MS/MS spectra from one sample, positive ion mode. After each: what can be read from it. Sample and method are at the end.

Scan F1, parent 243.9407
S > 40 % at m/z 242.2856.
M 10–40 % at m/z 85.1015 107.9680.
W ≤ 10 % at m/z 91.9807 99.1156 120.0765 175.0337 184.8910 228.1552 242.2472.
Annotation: No formula scored well. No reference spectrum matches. RT 621 s.

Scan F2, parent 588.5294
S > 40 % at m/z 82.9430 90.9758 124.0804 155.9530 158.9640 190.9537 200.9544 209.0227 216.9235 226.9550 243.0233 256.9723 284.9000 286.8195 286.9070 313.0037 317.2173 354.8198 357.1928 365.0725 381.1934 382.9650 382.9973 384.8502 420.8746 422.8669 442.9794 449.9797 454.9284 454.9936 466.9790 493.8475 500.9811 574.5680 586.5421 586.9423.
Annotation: Best ion formula, uncertain: C36H71NNaO3+. Another ion of the same compound would help confirm this. RT 626 s.

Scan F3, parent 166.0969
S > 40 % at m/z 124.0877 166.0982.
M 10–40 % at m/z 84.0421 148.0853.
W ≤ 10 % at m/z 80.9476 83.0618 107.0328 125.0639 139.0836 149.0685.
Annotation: Precursor loses H2O to 148.0853. Tentative formulas, best first: C8H12N3O+ 0.56. If right, neutral C8H11N3O, [M+H]+. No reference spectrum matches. RT 625 s.

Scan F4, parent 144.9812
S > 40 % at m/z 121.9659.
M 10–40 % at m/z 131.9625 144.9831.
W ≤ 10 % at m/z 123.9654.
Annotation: Reads as inorganic or metal-containing ion. Estimated probability 0.80. RT 630 s.

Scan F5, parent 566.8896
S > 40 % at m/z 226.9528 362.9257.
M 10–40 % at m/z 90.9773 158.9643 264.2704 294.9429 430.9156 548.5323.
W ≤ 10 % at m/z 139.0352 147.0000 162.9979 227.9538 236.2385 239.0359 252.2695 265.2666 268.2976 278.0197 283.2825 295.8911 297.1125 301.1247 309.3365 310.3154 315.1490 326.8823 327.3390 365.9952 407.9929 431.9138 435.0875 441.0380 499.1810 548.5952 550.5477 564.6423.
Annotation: Reads as inorganic or metal-containing ion. Estimated probability 0.80. RT 629 s.

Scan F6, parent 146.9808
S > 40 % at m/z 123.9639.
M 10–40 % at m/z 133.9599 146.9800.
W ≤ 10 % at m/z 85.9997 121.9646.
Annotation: Reads as inorganic or metal-containing ion. Estimated probability 0.80. RT 622 s.

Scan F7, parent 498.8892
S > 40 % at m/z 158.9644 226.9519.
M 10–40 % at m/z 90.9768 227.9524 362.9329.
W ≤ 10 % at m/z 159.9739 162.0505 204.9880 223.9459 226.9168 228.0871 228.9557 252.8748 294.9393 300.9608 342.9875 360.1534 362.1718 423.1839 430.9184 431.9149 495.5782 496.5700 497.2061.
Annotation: Reads as inorganic or metal-containing ion. Estimated probability 0.80. RT 622 s.

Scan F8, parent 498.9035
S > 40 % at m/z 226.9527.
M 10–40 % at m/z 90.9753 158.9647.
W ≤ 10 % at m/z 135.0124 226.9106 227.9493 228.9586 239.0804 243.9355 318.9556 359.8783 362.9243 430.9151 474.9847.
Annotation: Reads as inorganic or metal-containing ion. Estimated probability 0.80. RT 621 s.

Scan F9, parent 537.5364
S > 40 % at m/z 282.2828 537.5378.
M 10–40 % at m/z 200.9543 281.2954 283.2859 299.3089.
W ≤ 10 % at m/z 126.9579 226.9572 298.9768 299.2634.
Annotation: Ion formula C34H69N2O2+; adduct and structure open. This scan alone may not settle the call. Some main peaks are unassigned, so the spectrum may be mixed. RT 622 s.

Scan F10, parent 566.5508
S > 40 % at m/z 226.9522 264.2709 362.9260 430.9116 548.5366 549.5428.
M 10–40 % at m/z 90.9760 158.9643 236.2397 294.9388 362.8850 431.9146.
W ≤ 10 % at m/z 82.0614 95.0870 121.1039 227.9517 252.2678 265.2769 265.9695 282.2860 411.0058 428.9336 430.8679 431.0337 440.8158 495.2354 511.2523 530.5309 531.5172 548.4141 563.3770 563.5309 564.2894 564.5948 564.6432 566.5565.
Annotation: Ion formula C36H72NO3+; adduct and structure open. This scan alone may not settle the call. Some main peaks are unassigned, so the spectrum may be mixed. RT 626 s.

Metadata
Source: Homo sapiens
MS platform: impact
Preparation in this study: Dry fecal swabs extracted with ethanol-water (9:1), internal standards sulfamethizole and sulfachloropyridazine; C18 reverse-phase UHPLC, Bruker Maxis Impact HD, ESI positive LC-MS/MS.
Time: day 2
Extract: ethanol-water (9:1)
Clinical group: healthy
Material: feces
Method: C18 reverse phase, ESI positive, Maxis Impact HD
Dataset: Malawi Legume Study
